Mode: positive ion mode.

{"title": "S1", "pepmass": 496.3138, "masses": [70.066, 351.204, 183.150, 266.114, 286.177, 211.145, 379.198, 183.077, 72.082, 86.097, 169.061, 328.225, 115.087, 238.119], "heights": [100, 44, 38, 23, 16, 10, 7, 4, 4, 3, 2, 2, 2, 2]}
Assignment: Likely formula C24H41N5O6 ([M+H]+, ion C24H42N5O6+). tR 7.7 min.
Peaks: 70.066 = C4H8N+; 183.077 = C8H11N2O3+; 183.150 = C10H19N2O+; 211.145 = C11H19N2O2+; 266.114 = C12H16N3O4+; 286.177 = C13H24N3O4+; 351.204 = C17H27N4O4+ (loss of C7H15NO2); 379.198 = C18H27N4O5+ (loss of C6H15NO)

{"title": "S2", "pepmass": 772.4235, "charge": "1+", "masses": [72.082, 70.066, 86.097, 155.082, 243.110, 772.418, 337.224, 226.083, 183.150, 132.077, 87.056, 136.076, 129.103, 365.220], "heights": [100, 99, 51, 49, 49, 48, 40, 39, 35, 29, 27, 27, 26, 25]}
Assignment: By mass alone: 155.082 C7H11N2O2+, 136.076 C8H10NO+, 129.103 C6H13N2O+, 87.056 C3H7N2O+, 86.097 C5H12N+. tR 7.7 min.

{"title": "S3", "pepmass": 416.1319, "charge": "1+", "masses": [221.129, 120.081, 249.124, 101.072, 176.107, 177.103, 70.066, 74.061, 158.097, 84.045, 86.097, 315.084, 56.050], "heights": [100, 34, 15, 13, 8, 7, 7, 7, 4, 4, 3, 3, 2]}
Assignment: By mass alone: 120.081 C8H10N+, 101.072 C4H9N2O+. Candidate ion formulas, none certain: C17H26N3O5S2+, score 0.26; C16H22N3O10+, score 0.09. tR 7.8 min.

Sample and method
Organism or sample type: Pseudomonas putida
Acquired on: Q Exactive
Preparation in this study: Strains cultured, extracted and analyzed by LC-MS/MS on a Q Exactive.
Sample: strain: 16YSM-E48
Study: Tiny Earth JGI strains Batch 1
MassIVE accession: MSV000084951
